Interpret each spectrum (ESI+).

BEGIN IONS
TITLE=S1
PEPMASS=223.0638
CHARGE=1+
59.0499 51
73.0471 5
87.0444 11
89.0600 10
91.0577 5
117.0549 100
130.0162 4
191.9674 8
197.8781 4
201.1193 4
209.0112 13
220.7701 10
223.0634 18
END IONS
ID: Low-mass fragments fit 117.0549 C5H9O3+, 89.0600 C4H9O2+, 87.0444 C4H7O2+. No confident formula. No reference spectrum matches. It comes off at 2.1 min.

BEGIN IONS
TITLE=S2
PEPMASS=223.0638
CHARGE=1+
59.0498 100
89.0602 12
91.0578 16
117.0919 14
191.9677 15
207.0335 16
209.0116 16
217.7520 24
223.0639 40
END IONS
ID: Low-mass fragments fit 117.0919 C6H13O2+, 89.0602 C4H9O2+, 59.0498 C3H7O+. No confident formula. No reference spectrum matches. It comes off at 2.5 min.

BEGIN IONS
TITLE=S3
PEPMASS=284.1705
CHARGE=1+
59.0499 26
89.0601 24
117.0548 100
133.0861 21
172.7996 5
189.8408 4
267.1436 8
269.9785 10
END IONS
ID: Tentatively COC(=O)COCCOCCOCCOCCO (C11H22O7, [M+NH4]+). It comes off at 2.6 min.
Peak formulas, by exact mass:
  m/z 59.0499 C3H7O+
  m/z 89.0601 C4H9O2+
  m/z 117.0548 C5H9O3+
  m/z 133.0861 C6H13O3+
Chance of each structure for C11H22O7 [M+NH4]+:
  COC(=O)COCCOCCOCCOCCO 0.66
  other 0.34

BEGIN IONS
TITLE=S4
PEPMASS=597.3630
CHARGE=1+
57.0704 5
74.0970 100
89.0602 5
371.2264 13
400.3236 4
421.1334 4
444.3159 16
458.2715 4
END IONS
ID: Low-mass fragments fit 74.0970 C4H12N+, 57.0704 C4H9+. No confident formula. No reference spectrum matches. It comes off at 3.0 min.

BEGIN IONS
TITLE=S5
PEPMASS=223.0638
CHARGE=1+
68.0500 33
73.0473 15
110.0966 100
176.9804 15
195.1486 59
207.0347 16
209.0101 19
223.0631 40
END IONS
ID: Low-mass fragments fit 68.0500 C4H6N+. No confident formula. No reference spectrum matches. It comes off at 3.1 min.

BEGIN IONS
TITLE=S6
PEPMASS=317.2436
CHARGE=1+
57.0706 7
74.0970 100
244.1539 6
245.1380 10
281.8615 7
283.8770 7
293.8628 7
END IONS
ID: Best ion formula, uncertain: C16H33N2O4+. It comes off at 3.5 min.
Peak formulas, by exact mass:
  m/z 57.0706 C4H9+
  m/z 74.0970 C4H12N+

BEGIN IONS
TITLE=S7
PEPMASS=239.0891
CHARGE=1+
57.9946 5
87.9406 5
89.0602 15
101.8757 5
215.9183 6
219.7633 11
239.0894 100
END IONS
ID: The ion is C10H16NaO5+. Another ion of the same compound would help confirm this. It comes off at 3.8 min.

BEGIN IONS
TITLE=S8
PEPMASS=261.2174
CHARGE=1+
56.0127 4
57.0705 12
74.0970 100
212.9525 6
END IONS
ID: Best ion formula, uncertain: C13H29N2O3+. It comes off at 3.8 min.
Peak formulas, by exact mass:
  m/z 56.0127 C2H2NO+
  m/z 57.0705 C4H9+
  m/z 74.0970 C4H12N+

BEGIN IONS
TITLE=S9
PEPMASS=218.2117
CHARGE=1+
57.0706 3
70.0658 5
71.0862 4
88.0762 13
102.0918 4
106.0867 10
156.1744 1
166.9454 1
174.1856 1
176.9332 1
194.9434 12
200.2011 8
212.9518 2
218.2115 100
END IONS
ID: Ion C12H28NO2+, likely [M+H]+ of C12H27NO2; structure open. It comes off at 3.9 min.
Peak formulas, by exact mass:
  m/z 57.0706 C4H9+
  m/z 70.0658 C4H8N+
  m/z 71.0862 C5H11+
  m/z 88.0762 C4H10NO+
  m/z 102.0918 C5H12NO+
  m/z 106.0867 C4H12NO2+
  m/z 156.1744 C10H22N+ (C2H6O2 lost)
  m/z 174.1856 C10H24NO+ (C2H4O lost)
  m/z 200.2011 C12H26NO+ (H2O lost)
  m/z 218.2115 precursor
Chance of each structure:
  2-[2-hydroxyethyl(octyl)amino]ethanol, CCCCCCCCN(CCO)CCO as [M+H]+ 0.30
  Dodecanoic acid, CCCCCCCCCCCC(=O)O as [M+NH4]+ 0.07
  other 0.63

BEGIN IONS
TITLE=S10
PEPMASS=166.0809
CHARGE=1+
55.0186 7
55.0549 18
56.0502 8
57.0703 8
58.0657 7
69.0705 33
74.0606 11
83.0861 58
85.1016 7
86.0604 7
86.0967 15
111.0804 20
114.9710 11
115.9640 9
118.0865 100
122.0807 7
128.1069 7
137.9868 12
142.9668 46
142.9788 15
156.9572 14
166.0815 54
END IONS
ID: No confident formula. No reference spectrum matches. It comes off at 4.6 min.

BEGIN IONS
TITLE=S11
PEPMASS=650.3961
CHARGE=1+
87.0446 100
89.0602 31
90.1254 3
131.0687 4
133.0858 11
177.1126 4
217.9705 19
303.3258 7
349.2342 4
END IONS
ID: Likely CC(=O)OCCOCCOCCOCCOCCOCCOCCOCCOCCOCCOCCOCCOCCO (C28H56O15, [M+NH4]+). It comes off at 4.7 min.
Peak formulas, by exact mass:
  m/z 87.0446 C4H7O2+
  m/z 89.0602 C4H9O2+
  m/z 133.0858 C6H13O3+
  m/z 177.1126 C8H17O4+
Chance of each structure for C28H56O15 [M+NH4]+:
  CC(=O)OCCOCCOCCOCCOCCOCCOCCOCCOCCOCCOCCOCCOCCO 0.74
  other 0.26

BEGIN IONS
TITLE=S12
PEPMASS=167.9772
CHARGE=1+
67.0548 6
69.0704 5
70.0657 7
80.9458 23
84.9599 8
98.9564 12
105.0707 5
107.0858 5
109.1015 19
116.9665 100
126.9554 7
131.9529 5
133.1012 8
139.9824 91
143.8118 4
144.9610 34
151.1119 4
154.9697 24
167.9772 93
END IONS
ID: Reads as inorganic or metal-containing ion. It comes off at 4.9 min.

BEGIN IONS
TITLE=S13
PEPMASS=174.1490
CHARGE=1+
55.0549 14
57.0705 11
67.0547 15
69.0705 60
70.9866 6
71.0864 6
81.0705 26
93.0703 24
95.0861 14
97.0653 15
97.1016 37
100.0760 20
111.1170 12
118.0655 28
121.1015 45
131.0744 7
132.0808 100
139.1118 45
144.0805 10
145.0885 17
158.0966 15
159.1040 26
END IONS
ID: Ion C9H20NO2+, likely [M+NH4]+ of C9H16O2; structure open. It comes off at 5.0 min.
Peak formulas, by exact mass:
  m/z 55.0549 C4H7+
  m/z 57.0705 C4H9+
  m/z 67.0547 C5H7+
  m/z 69.0705 C5H9+
  m/z 71.0864 C5H11+
  m/z 81.0705 C6H9+ (C3H11NO2 lost)
  m/z 93.0703 C7H9+ (C2H11NO2 lost)
  m/z 95.0861 C7H11+ (C2H9NO2 lost)
  m/z 97.0653 C6H9O+ (C3H11NO lost)
  m/z 97.1016 C7H13+ (C2H7NO2 lost)
  m/z 111.1170 C8H15+ (CH5NO2 lost)
  m/z 121.1015 C9H13+ (2 H2O + NH3 lost)
  m/z 139.1118 C9H15O+ (H2O + NH3 lost)

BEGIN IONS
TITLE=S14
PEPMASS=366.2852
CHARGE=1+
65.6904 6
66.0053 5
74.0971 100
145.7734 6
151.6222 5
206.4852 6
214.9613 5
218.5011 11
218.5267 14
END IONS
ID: The ion is C18H40NO6+. It comes off at 5.4 min.

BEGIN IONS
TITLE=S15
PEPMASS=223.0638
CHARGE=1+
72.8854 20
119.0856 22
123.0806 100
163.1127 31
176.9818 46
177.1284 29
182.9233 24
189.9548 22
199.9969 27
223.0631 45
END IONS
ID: Low-mass fragments fit 119.0856 C9H11+. No confident formula. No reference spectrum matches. It comes off at 5.4 min.

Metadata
Mass spectrometer: Q Exactive HF
Method: LC-MS/MS positive mode, Q Exactive HF
Run type: blank
Project: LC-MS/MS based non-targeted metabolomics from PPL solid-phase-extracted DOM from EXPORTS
Tags: DOM, LC-MS/MS
Repository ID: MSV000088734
